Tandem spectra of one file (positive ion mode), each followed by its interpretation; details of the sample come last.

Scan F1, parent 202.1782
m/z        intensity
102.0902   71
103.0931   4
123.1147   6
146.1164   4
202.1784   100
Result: Likely 4-Hydroxy-1-(2-hydroxyethyl)-2,2,6,6-tetramethylpiperidine, CC1(C)CC(O)CC(C)(C)N1CCO (C11H23NO2, [M+H]+). Likely class: Piperidines. Retention time: 101 s. Energy setting: 14.
Structure candidates for C11H23NO2 [M+H]+, most likely first: 4-Hydroxy-1-(2-hydroxyethyl)-2,2,6,6-tetramethylpiperidine, CC1(C)CC(O)CC(C)(C)N1CCO, p=0.71; 1-(2-hydroxyethyl)-2,2,5,6-tetramethylpiperidin-4-ol, CC1C(O)CC(C)(C)N(CCO)C1C, p=0.03; something else, p=0.26
Peak assignments: 102.0902 C5H12NO+; 146.1164 C7H16NO2+ (loss of C4H8); 202.1784 precursor

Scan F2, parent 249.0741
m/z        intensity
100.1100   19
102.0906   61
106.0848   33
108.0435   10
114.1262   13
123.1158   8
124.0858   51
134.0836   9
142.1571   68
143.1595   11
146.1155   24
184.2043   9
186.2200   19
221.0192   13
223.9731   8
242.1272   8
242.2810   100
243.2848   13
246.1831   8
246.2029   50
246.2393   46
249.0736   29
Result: Low-mass fragments fit 124.0858 C6H10N3+, 106.0848 C4H12NO2+. Retention time: 102 s. Energy setting: 17.

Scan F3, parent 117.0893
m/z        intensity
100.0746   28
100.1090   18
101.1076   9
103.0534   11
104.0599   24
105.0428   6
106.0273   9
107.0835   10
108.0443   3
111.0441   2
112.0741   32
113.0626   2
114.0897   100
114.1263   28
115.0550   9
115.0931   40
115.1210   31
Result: Unknown. Retention time: 110 s. Energy setting: 6.9.

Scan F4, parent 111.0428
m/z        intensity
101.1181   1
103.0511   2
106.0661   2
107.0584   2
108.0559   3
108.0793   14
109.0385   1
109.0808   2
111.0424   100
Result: Unknown. Retention time: 106 s. Energy setting: 6.

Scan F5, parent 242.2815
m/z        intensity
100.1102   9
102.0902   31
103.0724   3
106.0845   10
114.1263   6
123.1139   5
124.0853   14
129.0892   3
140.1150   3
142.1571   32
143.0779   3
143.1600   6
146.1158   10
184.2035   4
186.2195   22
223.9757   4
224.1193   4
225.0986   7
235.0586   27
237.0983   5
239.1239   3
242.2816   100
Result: Tentatively Tetrabutylammonium, CCCC[N+](CCCC)(CCCC)CCCC (C16H36N, [M]+). Retention time: 105 s. Energy setting: 17.

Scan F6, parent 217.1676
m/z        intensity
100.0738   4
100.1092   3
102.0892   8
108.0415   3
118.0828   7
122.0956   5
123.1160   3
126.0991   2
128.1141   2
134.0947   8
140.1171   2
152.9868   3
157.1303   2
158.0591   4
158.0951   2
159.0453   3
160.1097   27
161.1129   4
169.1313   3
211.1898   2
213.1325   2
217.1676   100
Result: Best ion formula, uncertain: C14H21N2+. This scan alone may not settle the call. Retention time: 102 s. Energy setting: 15.

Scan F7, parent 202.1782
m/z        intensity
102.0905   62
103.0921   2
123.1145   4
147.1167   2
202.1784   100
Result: Tentatively 4-Hydroxy-1-(2-hydroxyethyl)-2,2,6,6-tetramethylpiperidine, CC1(C)CC(O)CC(C)(C)N1CCO (C11H23NO2, [M+H]+). Likely class: Piperidines. This scan alone may not settle the call. Retention time: 109 s. Energy setting: 14.
Structure candidates for C11H23NO2 [M+H]+, most likely first: 4-Hydroxy-1-(2-hydroxyethyl)-2,2,6,6-tetramethylpiperidine, CC1(C)CC(O)CC(C)(C)N1CCO, p=0.57; 1-(2-hydroxyethyl)-2,2,5,6-tetramethylpiperidin-4-ol, CC1C(O)CC(C)(C)N(CCO)C1C, p=0.04; 1-hydroxy-2,2,6-trimethyl-6-propylpiperidin-4-ol, CCCC1(C)CC(O)CC(C)(C)N1O, p=0.03; something else, p=0.36
Peak assignments: 102.0905 C5H12NO+; 202.1784 precursor

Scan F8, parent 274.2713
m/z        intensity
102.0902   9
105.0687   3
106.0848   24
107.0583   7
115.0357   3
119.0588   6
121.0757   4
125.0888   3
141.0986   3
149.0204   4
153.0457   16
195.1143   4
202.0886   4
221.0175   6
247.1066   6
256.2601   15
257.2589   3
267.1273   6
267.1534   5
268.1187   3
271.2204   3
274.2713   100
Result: Best ion formula, uncertain: C16H36NO2+. Retention time: 101 s. Energy setting: 19.

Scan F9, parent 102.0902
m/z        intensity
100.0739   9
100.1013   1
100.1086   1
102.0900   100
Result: Best ion formula, uncertain: C5H12NO+. The spectrum may be mixed. Retention time: 96 s. Energy setting: 5.7.

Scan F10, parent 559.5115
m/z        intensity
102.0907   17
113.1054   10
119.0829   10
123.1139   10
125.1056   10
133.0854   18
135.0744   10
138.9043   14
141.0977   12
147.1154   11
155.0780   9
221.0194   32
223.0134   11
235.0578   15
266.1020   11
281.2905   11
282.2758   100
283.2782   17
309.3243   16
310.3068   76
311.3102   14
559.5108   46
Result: Low-mass fragments fit 147.1154 C11H15+, 133.0854 C6H13O3+, 125.1056 C7H13N2+, 102.0907 C5H12NO+. Retention time: 96 s. Energy setting: 42.3.

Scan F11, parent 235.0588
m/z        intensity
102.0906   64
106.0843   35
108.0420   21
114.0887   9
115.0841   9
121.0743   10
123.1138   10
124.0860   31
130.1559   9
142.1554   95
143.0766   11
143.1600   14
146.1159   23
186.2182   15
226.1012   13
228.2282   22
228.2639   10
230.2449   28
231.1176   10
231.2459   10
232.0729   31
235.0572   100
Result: Low-mass fragments fit 102.0906 C5H12NO+. Retention time: 101 s. Energy setting: 16.

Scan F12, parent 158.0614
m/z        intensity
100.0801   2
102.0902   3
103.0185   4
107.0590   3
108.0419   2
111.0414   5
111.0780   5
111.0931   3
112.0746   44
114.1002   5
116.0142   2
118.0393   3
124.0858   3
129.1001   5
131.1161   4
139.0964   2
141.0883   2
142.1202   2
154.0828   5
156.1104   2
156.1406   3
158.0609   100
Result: Not annotated. Retention time: 97 s. Energy setting: 10.

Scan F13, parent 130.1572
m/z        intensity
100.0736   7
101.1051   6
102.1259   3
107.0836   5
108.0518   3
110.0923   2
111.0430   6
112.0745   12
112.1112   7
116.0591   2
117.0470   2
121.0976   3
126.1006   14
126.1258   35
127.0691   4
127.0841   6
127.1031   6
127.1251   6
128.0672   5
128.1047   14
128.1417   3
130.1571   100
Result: Low-mass fragments fit 128.1417 C8H18N+, 102.1259 C6H16N+. Retention time: 106 s. Energy setting: 8.

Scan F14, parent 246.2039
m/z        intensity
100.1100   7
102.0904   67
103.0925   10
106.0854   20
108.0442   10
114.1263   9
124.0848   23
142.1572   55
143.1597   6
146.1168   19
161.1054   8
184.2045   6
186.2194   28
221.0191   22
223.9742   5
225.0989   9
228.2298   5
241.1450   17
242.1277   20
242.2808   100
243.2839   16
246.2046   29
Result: The ion is C13H28NO3+. This scan alone may not settle the call. Retention time: 102 s. Energy setting: 17.

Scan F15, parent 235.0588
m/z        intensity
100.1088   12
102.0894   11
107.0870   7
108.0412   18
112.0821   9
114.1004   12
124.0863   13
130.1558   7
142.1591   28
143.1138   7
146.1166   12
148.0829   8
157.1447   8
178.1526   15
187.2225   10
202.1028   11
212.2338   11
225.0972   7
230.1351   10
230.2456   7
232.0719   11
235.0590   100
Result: No confident match or formula. Retention time: 109 s. Energy setting: 16.

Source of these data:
Species: Homo sapiens
MS platform: Agilent 6550 QTOF
This injection: method: HILIC positive mode; material: follicular fluid; fertility status: Control; sample source: Follicular fluid
Title: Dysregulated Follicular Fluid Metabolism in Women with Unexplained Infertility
